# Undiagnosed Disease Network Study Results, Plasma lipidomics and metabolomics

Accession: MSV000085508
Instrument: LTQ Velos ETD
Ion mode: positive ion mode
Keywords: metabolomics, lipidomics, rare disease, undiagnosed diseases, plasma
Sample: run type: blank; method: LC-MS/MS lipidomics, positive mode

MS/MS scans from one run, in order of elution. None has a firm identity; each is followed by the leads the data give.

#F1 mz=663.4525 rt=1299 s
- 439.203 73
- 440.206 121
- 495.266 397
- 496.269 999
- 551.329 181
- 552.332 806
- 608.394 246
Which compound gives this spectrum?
[M+H]+ of C42H63O4P, probably Tris(2,4-di-tert-butylphenyl)phosphate, CC(C)(C)c1ccc(OP(=O)(Oc2ccc(C(C)(C)C)cc2C(C)(C)C)Oc2ccc(C(C)(C)C)cc2C(C)(C)C)c(C(C)(C)C)c1.

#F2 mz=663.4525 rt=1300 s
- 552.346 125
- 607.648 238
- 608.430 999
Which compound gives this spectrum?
Ion formula C42H64O4P+; adduct and structure open. A better scan would help confirm this.

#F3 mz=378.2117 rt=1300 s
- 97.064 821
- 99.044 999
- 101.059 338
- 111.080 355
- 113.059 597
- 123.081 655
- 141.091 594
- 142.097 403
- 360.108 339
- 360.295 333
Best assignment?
Ion formula probably C17H32NO8+. A better scan would help confirm this. (p = 0.79).
Peaks: 97.064 C6H9O+ | 99.044 C5H7O2+ | 101.059 C5H9O2+ | 111.080 C7H11O+ | 113.059 C6H9O2+ | 123.081 C8H11O+ | 141.091 C8H13O2+

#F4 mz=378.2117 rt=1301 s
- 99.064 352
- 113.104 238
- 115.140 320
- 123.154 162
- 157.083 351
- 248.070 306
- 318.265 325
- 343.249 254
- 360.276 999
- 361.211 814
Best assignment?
Ion formula probably C17H32NO8+. A better scan would help confirm this.

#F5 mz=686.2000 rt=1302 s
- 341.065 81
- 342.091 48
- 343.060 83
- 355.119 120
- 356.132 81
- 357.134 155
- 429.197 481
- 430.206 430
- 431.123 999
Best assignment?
Likely siloxane background ion. A better scan would help confirm this. (p = 0.93)

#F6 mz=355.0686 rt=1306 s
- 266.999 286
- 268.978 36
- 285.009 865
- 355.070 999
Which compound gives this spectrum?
Likely siloxane background ion. (p = 0.95)

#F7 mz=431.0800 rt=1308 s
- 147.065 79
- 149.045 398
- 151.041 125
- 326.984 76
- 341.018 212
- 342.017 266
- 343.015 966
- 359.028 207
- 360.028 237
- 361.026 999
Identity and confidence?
Likely inorganic or metal-containing ion. A better scan would help confirm this. (p = 0.78)

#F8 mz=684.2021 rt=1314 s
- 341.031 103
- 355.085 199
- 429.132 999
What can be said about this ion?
Likely siloxane background ion. A better scan would help confirm this. (p = 0.93)

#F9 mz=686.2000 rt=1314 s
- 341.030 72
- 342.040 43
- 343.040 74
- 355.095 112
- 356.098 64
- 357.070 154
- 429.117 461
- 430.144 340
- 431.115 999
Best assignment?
Likely siloxane background ion. A better scan would help confirm this. (p = 0.93)

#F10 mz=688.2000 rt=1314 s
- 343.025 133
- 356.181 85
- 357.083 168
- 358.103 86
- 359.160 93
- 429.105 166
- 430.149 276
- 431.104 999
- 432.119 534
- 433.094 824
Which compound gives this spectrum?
Ranked ion formulas (unconfirmed): C36H34NO13+ (score 0.10, explains 94%).

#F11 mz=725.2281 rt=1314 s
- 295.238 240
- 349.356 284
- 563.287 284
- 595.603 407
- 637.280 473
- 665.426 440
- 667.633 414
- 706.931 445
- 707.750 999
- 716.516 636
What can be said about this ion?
Ion formula probably C33H41O18+. A better scan would help confirm this.

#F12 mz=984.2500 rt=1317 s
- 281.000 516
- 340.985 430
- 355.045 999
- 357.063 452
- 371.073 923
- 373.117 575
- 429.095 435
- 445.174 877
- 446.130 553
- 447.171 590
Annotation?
Likely siloxane background ion. A better scan would help confirm this. (p = 0.93)

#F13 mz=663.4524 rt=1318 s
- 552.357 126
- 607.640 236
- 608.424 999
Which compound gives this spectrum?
Ion formula C42H64O4P+; adduct and structure open. A better scan would help confirm this.

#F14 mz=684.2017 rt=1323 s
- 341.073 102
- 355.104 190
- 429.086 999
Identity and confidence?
Likely siloxane background ion. A better scan would help confirm this. (p = 0.93)

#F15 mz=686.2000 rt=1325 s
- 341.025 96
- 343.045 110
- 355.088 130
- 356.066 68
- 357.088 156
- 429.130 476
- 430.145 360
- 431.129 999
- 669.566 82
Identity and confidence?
Likely siloxane background ion. A better scan would help confirm this. (p = 0.93)

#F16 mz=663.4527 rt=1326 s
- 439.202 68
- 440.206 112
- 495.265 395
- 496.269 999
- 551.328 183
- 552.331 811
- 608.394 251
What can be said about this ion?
[M+H]+ of C42H63O4P, probably Tris(2,4-di-tert-butylphenyl)phosphate, CC(C)(C)c1ccc(OP(=O)(Oc2ccc(C(C)(C)C)cc2C(C)(C)C)Oc2ccc(C(C)(C)C)cc2C(C)(C)C)c(C(C)(C)C)c1.

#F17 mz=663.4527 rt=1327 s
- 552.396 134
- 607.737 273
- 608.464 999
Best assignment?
Ion formula C42H64O4P+; adduct and structure open. A better scan would help confirm this. Some main peaks are unassigned, so the spectrum may be mixed.

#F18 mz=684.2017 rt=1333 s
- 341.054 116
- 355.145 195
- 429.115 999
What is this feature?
Likely siloxane background ion. A better scan would help confirm this. (p = 0.93)

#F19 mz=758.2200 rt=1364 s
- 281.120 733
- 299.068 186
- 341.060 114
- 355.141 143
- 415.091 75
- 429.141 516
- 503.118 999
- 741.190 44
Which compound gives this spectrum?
Likely siloxane background ion. A better scan would help confirm this. (p = 0.93)

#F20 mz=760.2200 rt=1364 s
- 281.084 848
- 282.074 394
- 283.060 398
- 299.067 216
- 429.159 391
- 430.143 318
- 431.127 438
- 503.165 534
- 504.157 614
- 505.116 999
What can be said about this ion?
Likely siloxane background ion. A better scan would help confirm this. (p = 0.93)

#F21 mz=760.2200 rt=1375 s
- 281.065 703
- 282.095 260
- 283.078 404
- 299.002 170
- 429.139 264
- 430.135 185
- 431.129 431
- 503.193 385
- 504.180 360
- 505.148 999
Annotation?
Likely siloxane background ion. A better scan would help confirm this. (p = 0.93)

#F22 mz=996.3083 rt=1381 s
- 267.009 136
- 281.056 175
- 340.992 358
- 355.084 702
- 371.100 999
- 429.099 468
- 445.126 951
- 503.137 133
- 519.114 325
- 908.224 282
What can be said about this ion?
Likely siloxane background ion. A better scan would help confirm this. (p = 0.91)

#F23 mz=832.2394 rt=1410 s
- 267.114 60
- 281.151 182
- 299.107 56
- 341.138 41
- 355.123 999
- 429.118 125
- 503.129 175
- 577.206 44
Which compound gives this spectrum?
Likely siloxane background ion. A better scan would help confirm this. (p = 0.93)

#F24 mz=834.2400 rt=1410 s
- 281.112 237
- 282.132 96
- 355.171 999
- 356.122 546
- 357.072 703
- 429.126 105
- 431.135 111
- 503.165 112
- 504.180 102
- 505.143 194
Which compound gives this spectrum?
Likely siloxane background ion. A better scan would help confirm this. (p = 0.93)

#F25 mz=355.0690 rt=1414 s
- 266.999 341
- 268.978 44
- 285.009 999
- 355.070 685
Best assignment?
Likely siloxane background ion. (p = 0.95)

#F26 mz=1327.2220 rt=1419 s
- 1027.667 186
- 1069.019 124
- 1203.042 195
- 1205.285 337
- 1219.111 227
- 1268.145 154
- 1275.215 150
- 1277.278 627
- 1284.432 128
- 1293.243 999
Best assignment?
Precursor loses H2S to 1293.243, C3H9N to 1268.145.

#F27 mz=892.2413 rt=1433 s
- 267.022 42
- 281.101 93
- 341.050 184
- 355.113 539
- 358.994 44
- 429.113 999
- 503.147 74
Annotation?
Likely siloxane background ion. A better scan would help confirm this. (p = 0.93)

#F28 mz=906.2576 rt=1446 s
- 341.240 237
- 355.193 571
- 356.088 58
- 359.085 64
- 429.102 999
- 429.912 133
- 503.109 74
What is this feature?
Likely siloxane background ion. A better scan would help confirm this. (p = 0.93)

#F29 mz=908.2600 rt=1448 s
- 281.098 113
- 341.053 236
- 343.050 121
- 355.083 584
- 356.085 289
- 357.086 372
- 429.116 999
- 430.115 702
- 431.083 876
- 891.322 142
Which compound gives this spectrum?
Likely siloxane background ion. A better scan would help confirm this. (p = 0.93)

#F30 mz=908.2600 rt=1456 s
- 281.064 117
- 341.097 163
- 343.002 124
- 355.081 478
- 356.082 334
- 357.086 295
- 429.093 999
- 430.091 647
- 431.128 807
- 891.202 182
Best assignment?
Likely siloxane background ion. A better scan would help confirm this. (p = 0.93)

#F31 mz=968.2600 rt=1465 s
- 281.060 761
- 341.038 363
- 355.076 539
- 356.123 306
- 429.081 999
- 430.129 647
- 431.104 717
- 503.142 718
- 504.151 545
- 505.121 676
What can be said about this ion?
Likely siloxane background ion. A better scan would help confirm this. (p = 0.93)

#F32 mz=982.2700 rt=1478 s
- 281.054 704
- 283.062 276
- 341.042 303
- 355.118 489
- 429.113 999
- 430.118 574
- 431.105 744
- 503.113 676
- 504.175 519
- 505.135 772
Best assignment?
Likely siloxane background ion. A better scan would help confirm this. (p = 0.93)

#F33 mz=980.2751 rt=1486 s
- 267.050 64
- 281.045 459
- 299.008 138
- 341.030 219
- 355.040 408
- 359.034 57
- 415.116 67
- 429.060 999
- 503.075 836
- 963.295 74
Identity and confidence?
Likely siloxane background ion. A better scan would help confirm this. (p = 0.93)

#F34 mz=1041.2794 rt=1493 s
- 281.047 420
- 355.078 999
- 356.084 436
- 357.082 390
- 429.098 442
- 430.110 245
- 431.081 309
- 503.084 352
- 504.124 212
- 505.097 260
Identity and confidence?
Likely siloxane background ion. A better scan would help confirm this. (p = 0.93)
